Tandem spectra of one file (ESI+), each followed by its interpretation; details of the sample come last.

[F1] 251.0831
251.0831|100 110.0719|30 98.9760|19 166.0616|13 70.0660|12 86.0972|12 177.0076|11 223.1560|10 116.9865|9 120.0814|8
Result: The ion is C10H16N2NaO2S+. Another ion of the same compound would help confirm this. RT = 5.3 min

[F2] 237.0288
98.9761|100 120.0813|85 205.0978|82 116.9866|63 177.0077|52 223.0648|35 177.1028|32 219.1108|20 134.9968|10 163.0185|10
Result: Reads as siloxane background ion. This scan alone may not settle the call. Confidence 0.93. RT = 5.3 min

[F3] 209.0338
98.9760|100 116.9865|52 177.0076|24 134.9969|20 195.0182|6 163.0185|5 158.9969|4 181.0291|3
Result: Likely calcium adduct ion: CaC5H13O6+. Confidence 0.86. RT = 5.3 min

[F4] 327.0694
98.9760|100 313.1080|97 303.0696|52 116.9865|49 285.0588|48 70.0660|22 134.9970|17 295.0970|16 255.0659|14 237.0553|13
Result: Losses from the precursor: C2H2O to 285.0588. RT = 5.3 min

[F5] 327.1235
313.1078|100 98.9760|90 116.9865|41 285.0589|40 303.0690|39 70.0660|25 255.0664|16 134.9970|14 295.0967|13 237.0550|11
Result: Losses from the precursor: CH4O to 295.0967. RT = 5.3 min

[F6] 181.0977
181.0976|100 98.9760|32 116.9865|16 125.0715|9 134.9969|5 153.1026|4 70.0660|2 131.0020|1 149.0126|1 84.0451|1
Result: Best ion formula, uncertain: C9H13N2O2+. This spectrum alone may not be enough to confirm it. RT = 5.3 min

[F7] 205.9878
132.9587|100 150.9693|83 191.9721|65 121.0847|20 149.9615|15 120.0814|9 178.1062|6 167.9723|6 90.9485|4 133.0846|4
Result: Reads as inorganic or metal-containing ion. Confidence 0.80. RT = 5.4 min

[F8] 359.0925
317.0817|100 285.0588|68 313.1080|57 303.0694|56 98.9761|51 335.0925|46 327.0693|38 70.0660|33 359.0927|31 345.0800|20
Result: Losses from the precursor: C2H2O to 317.0817. RT = 5.4 min

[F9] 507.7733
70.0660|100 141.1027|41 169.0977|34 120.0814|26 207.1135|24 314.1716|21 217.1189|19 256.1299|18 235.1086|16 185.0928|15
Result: Small ions: 169.0977 C8H13N2O2+, 141.1027 C7H13N2O+, 120.0814 C8H10N+. RT = 5.4 min

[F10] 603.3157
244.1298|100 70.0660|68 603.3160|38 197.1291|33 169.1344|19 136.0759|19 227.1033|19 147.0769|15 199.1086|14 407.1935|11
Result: Tentatively CC(C)C(N)C(=O)N1CCCC1C(=O)NC(Cc1ccc(O)cc1)C(=O)N1CCCC1C(=O)NC(CCC(N)=O)C(=O)O or a related isomer (C29H42N6O8, [M+H]+). Confidence 0.53. RT = 5.4 min.
Structure candidates for C29H42N6O8 [M+H]+, most likely first: CC(C)C(N)C(=O)N1CCCC1C(=O)NC(Cc1ccc(O)cc1)C(=O)N1CCCC1C(=O)NC(CCC(N)=O)C(=O)O, p=0.53 | something else, p=0.47

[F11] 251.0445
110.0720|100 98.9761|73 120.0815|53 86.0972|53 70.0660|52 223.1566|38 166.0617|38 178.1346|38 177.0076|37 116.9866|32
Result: Small ions: 110.0720 C5H8N3+, 86.0972 C5H12N+. RT = 5.4 min

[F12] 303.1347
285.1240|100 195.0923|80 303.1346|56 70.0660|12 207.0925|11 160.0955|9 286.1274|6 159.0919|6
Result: Tentatively Aspergillspin B, OCC(O)C(O)CC(O)c1nccc2c1[nH]c1ccccc12 (C16H18N2O4, [M+H]+). Confidence 0.53. RT = 5.4 min.
Structure candidates for C16H18N2O4 [M+H]+, most likely first: Aspergillspin B, OCC(O)C(O)CC(O)c1nccc2c1[nH]c1ccccc12, p=0.53 | something else, p=0.47

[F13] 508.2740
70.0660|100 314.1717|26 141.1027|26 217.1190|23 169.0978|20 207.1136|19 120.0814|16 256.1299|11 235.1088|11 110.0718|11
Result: Best ion formula, uncertain: C22H39N5NaO7+. Another ion of the same compound would help confirm this. Confidence 0.71. RT = 5.4 min

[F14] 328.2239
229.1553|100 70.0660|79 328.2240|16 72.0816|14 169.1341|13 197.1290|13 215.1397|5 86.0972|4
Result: Tentatively Diprotin B, CC(C)CC(NC(=O)C1CCCN1C(=O)C(N)C(C)C)C(=O)O or a related isomer (C16H29N3O4, [M+H]+). Likely class: Carboxylic acids and derivatives. Confidence 0.52. RT = 5.4 min.
Structure candidates for C16H29N3O4 [M+H]+, most likely first: Diprotin B, CC(C)CC(NC(=O)C1CCCN1C(=O)C(N)C(C)C)C(=O)O, p=0.30 | CCC(C)C(NC(=O)C1CCCN1C(=O)C(N)C(C)C)C(=O)O, p=0.11 | something else, p=0.59

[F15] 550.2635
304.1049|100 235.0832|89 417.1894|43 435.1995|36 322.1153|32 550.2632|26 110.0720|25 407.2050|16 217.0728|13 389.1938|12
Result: C24H36N7O8+; most likely C24H35N7O8 as [M+H]+. No structure assigned. Confidence 0.84. RT = 5.4 min

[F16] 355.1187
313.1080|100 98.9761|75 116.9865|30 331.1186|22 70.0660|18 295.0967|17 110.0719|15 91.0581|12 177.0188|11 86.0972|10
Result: Losses from the precursor: C2H2O to 313.1080, C2H4O2 to 295.0967. Small ions: 110.0719 C5H8N3+, 86.0972 C5H12N+. RT = 5.4 min

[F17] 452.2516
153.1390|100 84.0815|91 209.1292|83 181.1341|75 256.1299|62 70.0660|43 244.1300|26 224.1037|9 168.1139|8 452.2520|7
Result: Formula candidates: C21H34N5O6+ 0.21. Small ions: 168.1139 C8H14N3O+, 153.1390 C9H17N2+, 84.0815 C5H10N+. RT = 5.5 min

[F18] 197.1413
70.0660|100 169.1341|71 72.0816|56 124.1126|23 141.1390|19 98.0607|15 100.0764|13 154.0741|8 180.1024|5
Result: Small ions: 169.1341 C9H17N2O+, 141.1390 C8H17N2+, 124.1126 C8H14N+, 100.0764 C5H10NO+, 98.0607 C5H8NO+. RT = 5.5 min

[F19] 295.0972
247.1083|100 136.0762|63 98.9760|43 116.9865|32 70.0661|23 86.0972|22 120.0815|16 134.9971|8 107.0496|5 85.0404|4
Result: Small ions: 136.0762 C8H10NO+, 120.0815 C8H10N+, 107.0496 C7H7O+, 86.0972 C5H12N+. RT = 5.5 min

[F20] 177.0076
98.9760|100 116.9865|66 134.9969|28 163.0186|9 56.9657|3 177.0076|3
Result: Likely calcium adduct ion: CaC4H9O5+. Confidence 0.91. RT = 5.5 min

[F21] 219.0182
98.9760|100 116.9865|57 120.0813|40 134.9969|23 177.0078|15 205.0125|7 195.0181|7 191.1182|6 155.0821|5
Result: Losses from the precursor: C2H2O to 177.0078. RT = 5.5 min

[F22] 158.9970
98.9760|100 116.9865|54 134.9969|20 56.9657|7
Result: Reads as inorganic or metal-containing ion. Confidence 0.80. RT = 5.5 min

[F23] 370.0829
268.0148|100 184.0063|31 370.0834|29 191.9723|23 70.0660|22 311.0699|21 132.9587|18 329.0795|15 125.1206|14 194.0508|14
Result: Likely iron adduct ion: FeC14H22N2O6+. Confidence 0.68. RT = 5.5 min

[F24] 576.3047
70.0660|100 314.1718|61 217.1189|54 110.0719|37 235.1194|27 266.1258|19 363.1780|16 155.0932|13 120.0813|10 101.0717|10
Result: C28H42N5O8+; most likely C28H41N5O8 as [M+H]+. No structure assigned. Confidence 0.77. RT = 5.5 min

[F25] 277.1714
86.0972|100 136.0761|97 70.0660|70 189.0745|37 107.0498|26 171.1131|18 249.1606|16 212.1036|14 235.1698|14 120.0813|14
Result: Small ions: 171.1131 C8H15N2O2+, 120.0813 C8H10N+, 86.0972 C5H12N+. RT = 5.5 min

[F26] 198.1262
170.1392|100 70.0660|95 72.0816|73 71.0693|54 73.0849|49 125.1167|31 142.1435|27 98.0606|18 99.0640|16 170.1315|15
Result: Losses from the precursor: CO to 170.1315. Small ions: 98.0606 C5H8NO+. RT = 5.5 min

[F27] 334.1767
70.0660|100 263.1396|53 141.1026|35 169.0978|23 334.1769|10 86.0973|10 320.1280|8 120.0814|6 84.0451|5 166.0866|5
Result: Likely Ala-Pro-Phe, CC(N)C(=O)N1CCCC1C(=O)NC(Cc1ccccc1)C(=O)O or a close isomer (C17H23N3O4, [M+H]+). Confidence 0.75. RT = 5.5 min.
Structure candidates for C17H23N3O4 [M+H]+, most likely first: Ala-Pro-Phe, CC(N)C(=O)N1CCCC1C(=O)NC(Cc1ccccc1)C(=O)O, p=0.75 | something else, p=0.25

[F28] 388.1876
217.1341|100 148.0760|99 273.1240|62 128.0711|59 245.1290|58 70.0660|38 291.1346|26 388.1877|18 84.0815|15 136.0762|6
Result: Best ion formula, uncertain: C20H26N3O5+. Confidence 0.79. RT = 5.5 min

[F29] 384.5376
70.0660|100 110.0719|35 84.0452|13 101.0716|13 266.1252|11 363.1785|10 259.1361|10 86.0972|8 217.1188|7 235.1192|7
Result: Small ions: 110.0719 C5H8N3+, 101.0716 C4H9N2O+, 86.0972 C5H12N+, 84.0452 C4H6NO+. RT = 5.5 min

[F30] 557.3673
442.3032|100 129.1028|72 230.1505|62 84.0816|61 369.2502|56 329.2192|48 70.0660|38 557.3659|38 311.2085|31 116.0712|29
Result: Tentatively CCC(C)C(NC(=O)C(NC(=O)C(CCCCN)NC(=O)C(N)C(C)O)C(C)C)C(=O)N1CCCC1C(=O)O or a related isomer (C26H48N6O7, [M+H]+). Confidence 0.51. RT = 5.6 min.
Structure candidates for C26H48N6O7 [M+H]+, most likely first: CCC(C)C(NC(=O)C(NC(=O)C(CCCCN)NC(=O)C(N)C(C)O)C(C)C)C(=O)N1CCCC1C(=O)O, p=0.14 | something else, p=0.86

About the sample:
Species: Bacillus amyloliquefaciens
MS platform: Q Exactive
Preparation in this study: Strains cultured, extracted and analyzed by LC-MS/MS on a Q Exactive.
Sample: strain: GZYCT-4
Project: Tiny Earth JGI strains Batch 1
